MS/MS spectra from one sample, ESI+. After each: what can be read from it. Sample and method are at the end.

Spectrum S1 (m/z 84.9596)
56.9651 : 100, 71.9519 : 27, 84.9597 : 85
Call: Likely inorganic or metal-containing ion. Estimated probability 0.80. Observed at 1.2 min.

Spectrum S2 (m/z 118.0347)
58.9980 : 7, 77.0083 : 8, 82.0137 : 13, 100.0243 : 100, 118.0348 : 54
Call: Probably not a sample metabolite as such: magnesium adduct ion, MgC2H8NO3+. Estimated probability 0.90. Observed at 1.3 min.

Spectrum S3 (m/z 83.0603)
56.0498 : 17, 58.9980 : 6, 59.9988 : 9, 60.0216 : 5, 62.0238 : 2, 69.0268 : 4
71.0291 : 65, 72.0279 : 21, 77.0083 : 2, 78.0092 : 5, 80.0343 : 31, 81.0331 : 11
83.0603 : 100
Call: Ion C4H7N2+, likely [M+H]+ of C4H6N2; structure open. Much of the strong signal is not assigned to this ion. Observed at 1.3 min.

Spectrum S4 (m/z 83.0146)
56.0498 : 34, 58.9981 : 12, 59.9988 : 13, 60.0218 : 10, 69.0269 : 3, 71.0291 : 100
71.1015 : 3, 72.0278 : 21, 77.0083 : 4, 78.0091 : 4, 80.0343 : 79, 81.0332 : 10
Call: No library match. No formula scored well. Observed at 1.3 min.

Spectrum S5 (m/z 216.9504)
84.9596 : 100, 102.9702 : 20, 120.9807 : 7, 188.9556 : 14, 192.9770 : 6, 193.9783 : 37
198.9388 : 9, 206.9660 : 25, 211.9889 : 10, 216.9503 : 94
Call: Likely inorganic or metal-containing ion. Estimated probability 0.80. Observed at 1.3 min.

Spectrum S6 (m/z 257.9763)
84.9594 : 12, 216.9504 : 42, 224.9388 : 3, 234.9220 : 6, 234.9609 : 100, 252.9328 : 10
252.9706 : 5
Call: Likely inorganic or metal-containing ion. Estimated probability 0.80. Observed at 1.3 min.

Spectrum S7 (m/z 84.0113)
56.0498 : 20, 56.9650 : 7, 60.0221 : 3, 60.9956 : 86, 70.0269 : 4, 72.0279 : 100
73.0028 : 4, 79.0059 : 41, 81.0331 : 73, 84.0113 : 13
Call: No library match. No formula scored well. Observed at 1.3 min.

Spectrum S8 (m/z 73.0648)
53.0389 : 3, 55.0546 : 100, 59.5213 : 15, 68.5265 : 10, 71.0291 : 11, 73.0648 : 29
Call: Ion C4H9O+, likely [M+H]+ of C4H8O; structure open. Class: Organooxygen compounds. Estimated probability 0.94. Observed at 1.3 min.
Peak assignments: 73.0648 precursor; 55.0546 C4H7+ (H2O lost)
Structure candidates for C4H8O [M+H]+, most likely first: Butanone, CCC(C)=O (0.28); 2-methylpropanal, CC(C)C=O (0.11); not listed (0.61)

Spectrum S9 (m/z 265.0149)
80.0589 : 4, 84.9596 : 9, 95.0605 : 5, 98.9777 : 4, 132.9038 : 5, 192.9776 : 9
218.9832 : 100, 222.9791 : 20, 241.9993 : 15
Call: Likely inorganic or metal-containing ion. Estimated probability 0.80. Observed at 1.3 min.

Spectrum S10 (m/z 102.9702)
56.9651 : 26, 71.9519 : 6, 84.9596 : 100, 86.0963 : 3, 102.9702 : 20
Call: Likely inorganic or metal-containing ion. Estimated probability 0.80. Observed at 1.3 min.

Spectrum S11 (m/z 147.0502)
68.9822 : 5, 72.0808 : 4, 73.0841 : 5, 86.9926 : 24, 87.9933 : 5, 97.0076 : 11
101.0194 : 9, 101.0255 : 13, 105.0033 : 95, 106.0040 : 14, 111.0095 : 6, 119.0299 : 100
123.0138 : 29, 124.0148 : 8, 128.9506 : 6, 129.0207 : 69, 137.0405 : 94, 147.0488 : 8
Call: Probably not a sample metabolite as such: magnesium adduct ion, MgC4H11O4+. Estimated probability 0.59. Observed at 1.3 min.

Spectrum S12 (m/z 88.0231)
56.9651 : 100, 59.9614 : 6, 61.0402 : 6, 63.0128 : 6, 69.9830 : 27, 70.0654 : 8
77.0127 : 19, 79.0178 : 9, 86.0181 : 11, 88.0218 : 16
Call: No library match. No formula scored well. Observed at 1.3 min.

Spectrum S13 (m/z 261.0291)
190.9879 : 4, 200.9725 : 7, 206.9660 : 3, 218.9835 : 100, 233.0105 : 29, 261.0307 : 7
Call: Likely inorganic or metal-containing ion. Estimated probability 0.80. Observed at 1.3 min.

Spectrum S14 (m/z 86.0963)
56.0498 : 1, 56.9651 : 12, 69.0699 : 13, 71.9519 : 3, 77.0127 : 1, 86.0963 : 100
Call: Composition C5H12N+; not identified further. Observed at 1.3 min.

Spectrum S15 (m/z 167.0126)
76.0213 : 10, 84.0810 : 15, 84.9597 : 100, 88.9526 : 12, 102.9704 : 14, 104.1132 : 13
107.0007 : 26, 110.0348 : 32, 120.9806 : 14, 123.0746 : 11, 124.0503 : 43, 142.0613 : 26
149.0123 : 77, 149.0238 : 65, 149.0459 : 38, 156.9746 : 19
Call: Likely inorganic or metal-containing ion. A better scan would help confirm this. Estimated probability 0.78. Observed at 1.3 min.

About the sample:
Organism or sample type: Homo sapiens
Material: vaginal fluid
Method: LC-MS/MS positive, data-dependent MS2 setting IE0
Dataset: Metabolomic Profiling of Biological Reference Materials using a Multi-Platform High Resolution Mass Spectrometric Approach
